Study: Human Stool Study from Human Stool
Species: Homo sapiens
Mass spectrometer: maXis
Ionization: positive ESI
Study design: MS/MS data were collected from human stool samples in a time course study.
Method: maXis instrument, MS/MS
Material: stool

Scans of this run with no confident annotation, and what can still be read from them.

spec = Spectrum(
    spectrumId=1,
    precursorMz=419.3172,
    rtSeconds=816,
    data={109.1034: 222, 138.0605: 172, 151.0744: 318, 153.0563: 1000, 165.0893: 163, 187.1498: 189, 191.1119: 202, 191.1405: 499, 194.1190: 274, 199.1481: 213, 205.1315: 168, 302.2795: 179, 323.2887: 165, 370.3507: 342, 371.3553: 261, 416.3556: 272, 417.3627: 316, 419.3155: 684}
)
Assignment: Small ions: 109.1034 C8H13+.

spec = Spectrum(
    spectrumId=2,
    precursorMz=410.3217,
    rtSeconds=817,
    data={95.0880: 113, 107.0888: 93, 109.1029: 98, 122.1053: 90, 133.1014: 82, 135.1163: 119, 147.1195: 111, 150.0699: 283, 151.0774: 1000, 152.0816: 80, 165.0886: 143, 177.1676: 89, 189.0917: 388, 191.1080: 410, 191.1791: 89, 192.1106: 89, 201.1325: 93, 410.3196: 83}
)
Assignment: Small ions: 109.1029 C8H13+.

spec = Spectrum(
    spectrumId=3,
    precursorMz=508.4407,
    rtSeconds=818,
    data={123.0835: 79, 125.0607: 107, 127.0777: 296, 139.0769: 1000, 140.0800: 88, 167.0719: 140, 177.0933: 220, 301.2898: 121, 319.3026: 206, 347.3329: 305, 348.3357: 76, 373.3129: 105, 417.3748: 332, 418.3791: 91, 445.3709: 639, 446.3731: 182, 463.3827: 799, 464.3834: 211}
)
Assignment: Best ion formula, uncertain: C31H58NO4+. Confidence 0.83.
Fragment ions: 125.0607 = C7H9O2+; 127.0777 = C7H11O2+; 139.0769 = C8H11O2+; 167.0719 = C9H11O3+; 177.0933 = C11H13O2+; 301.2898 = C22H37+; 319.3026 = C22H39O+; 347.3329 = C24H43O+; 417.3748 = C28H49O2+; 445.3709 = C29H49O3+; 463.3827 = C29H51O4+

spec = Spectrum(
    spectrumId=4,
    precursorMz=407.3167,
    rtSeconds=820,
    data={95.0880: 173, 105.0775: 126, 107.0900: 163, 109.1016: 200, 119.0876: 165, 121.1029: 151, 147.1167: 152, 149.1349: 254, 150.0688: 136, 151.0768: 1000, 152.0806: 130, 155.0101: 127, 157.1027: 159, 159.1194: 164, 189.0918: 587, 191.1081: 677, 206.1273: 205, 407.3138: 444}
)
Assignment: Best ion formula, uncertain: C25H43O4+. Confidence 0.78.
Fragment ions: 109.1016 = C8H13+; 119.0876 = C9H11+; 121.1029 = C9H13+; 147.1167 = C11H15+; 149.1349 = C11H17+; 151.0768 = C9H11O2+; 157.1027 = C12H13+; 189.0918 = C12H13O2+; 191.1081 = C12H15O2+; 407.3138 = C25H43O4+ precursor

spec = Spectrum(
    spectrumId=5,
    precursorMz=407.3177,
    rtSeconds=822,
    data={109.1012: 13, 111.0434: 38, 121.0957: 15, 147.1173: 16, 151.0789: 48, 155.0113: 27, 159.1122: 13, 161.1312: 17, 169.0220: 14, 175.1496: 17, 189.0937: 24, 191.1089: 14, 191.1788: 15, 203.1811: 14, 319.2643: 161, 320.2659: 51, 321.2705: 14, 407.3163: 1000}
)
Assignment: Best ion formula, uncertain: C25H43O4+. Confidence 0.55.
Fragment ions: 109.1012 = C8H13+; 111.0434 = C6H7O2+; 147.1173 = C11H15+; 161.1312 = C12H17+; 175.1496 = C13H19+; 189.0937 = C12H13O2+; 191.1089 = C12H15O2+; 191.1788 = C14H23+; 203.1811 = C15H23+; 319.2643 = C21H35O2+; 407.3163 = C25H43O4+ precursor

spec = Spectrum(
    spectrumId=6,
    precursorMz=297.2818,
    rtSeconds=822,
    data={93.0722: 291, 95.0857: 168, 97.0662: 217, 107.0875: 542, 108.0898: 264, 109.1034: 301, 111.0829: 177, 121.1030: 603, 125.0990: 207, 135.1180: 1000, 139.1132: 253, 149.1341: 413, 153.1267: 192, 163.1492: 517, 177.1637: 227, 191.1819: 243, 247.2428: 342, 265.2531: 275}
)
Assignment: Tentatively the lipid FA 18:1 methyl ester (C19H36O2, [M+H]+). Confidence 0.55.
Fragment ions: 95.0857 = C7H11+; 97.0662 = C6H9O+; 107.0875 = C8H11+; 109.1034 = C8H13+; 121.1030 = C9H13+; 135.1180 = C10H15+; 139.1132 = C9H15O+; 149.1341 = C11H17+; 153.1267 = C10H17O+; 163.1492 = C12H19+; 247.2428 = C18H31+; 265.2531 = C18H33O+

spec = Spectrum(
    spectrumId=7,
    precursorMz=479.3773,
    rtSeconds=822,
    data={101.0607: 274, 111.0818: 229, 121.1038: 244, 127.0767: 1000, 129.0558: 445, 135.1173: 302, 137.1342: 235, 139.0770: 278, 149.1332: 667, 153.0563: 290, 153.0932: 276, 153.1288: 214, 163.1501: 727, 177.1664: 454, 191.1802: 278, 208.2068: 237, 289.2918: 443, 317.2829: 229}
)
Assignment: Small ions: 163.1501 C12H19+, 137.1342 C10H17+. Tentative formulas, best first: C29H51O5+ 0.40.

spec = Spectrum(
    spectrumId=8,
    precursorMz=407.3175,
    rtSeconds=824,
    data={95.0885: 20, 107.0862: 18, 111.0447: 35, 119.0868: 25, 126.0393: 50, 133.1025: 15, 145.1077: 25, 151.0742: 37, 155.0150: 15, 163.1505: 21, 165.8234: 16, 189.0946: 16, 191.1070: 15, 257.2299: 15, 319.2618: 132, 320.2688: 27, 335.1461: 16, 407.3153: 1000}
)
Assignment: Best ion formula, uncertain: C25H43O4+. Confidence 0.53.
Fragment ions: 107.0862 = C8H11+; 111.0447 = C6H7O2+; 119.0868 = C9H11+; 133.1025 = C10H13+; 151.0742 = C9H11O2+; 163.1505 = C12H19+; 191.1070 = C12H15O2+; 257.2299 = C19H29+; 319.2618 = C21H35O2+; 407.3153 = C25H43O4+ precursor

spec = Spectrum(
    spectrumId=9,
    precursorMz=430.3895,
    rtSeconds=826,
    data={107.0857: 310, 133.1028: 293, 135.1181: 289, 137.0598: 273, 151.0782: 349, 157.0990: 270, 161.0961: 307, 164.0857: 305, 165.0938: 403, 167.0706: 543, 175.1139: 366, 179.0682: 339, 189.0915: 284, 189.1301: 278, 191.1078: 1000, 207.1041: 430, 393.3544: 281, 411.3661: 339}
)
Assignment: Tentative formulas, best first: C25H52NO4+ 0.56. Assuming C25H52NO4+: main product ions: 189.1301 C13H17O+, 175.1139 C12H15O+, 161.0961 C11H13O+, 137.0598 C8H9O2+, 135.1181 C10H15+, 133.1028 C10H13+, 107.0857 C8H11+.

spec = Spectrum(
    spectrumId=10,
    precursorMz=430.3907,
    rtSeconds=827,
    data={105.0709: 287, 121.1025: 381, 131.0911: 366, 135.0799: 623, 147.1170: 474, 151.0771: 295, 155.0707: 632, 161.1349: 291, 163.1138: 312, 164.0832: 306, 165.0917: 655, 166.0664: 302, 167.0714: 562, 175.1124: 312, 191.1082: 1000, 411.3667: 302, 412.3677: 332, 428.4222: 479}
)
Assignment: Tentative formulas, best first: C25H52NO4+ 0.68. Assuming C25H52NO4+: main product ions: 175.1124 C12H15O+, 165.0917 C10H13O2+, 163.1138 C11H15O+, 161.1349 C12H17+, 155.0707 C8H11O3+, 151.0771 C9H11O2+, 147.1170 C11H15+, 135.0799 C9H11O+, 121.1025 C9H13+, 105.0709 C8H9+.

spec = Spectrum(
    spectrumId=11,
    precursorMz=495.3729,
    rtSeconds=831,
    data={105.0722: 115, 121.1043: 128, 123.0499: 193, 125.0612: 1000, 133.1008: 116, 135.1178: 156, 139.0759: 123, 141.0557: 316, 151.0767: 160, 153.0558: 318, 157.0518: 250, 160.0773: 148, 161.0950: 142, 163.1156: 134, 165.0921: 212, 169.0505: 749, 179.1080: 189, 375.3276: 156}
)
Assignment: Small ions: 135.1178 C10H15+.

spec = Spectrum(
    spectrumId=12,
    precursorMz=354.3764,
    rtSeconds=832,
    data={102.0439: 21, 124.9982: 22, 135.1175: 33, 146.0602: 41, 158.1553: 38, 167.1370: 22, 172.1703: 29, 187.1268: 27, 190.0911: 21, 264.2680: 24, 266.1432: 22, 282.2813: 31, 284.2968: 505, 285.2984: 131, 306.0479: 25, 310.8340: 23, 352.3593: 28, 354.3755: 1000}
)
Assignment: C23H48NO+; most likely C23H47NO as [M+H]+. No structure assigned. Confidence 0.80.
Fragment ions: 135.1175 = C10H15+; 158.1553 = C9H20NO+; 172.1703 = C10H22NO+; 282.2813 = C18H36NO+; 284.2968 = C18H38NO+; 354.3755 = C23H48NO+ precursor

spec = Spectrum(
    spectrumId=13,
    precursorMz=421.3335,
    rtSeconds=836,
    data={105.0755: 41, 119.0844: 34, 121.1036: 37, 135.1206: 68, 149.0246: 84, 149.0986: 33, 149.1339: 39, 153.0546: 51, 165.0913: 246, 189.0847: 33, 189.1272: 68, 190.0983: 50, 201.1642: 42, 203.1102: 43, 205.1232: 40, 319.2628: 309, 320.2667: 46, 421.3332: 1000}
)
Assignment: Best ion formula, uncertain: C26H45O4+. Confidence 0.53.
Structure candidates for C26H44O4 [M+H]+, most likely first: CCCCCCCCCCCCCCCC(=O)OC1CC2OC(=O)C=C2C(C)(C)C1, p=0.09; Obeticholic acid, CCC1C(O)C2C3CCC(C(C)CCC(=O)O)C3(C)CCC2C2(C)CCC(O)CC12, p=0.05; none of these, p=0.86
Fragment ions: 119.0844 = C9H11+; 149.0246 = C8H5O3+; 149.1339 = C11H17+; 153.0546 = C8H9O3+; 165.0913 = C10H13O2+; 189.1272 = C13H17O+; 201.1642 = C15H21+; 205.1232 = C13H17O2+; 319.2628 = C21H35O2+; 421.3332 = C26H45O4+ precursor

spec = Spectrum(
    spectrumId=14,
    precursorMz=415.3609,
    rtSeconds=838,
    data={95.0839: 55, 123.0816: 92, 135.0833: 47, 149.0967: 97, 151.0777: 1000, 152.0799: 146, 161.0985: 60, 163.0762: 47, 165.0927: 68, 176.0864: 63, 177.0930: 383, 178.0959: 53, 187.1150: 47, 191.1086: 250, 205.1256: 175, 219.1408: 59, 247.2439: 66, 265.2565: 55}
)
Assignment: Best ion formula, uncertain: C28H47O2+. Class: Prenol lipids. Confidence 0.87.
Structure candidates for C28H46O2 [M+H]+, most likely first: CC(C)=CCCC(C)CCCC(C)CCCC1(C)CCc2cc(O)c(C)c(C)c2O1, p=0.14; CC(C)=CCCC(C)CCCC(C)CCCC1(C)CCc2c(C)c(O)cc(C)c2O1, p=0.13; none of these, p=0.73
Fragment ions: 123.0816 = C8H11O+; 149.0967 = C10H13O+; 151.0777 = C9H11O2+; 161.0985 = C11H13O+; 163.0762 = C10H11O2+; 165.0927 = C10H13O2+; 177.0930 = C11H13O2+; 191.1086 = C12H15O2+; 219.1408 = C14H19O2+; 247.2439 = C18H31+; 265.2565 = C18H33O+

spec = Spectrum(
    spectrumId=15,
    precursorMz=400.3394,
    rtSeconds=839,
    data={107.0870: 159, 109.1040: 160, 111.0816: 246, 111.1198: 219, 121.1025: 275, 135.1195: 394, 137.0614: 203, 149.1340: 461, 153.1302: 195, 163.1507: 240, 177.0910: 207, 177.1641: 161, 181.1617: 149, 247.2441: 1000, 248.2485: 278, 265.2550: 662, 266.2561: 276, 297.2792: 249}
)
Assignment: Small ions: 149.1340 C11H17+, 121.1025 C9H13+, 107.0870 C8H11+. Tentative formulas, best first: C23H46NO4+ 0.11.
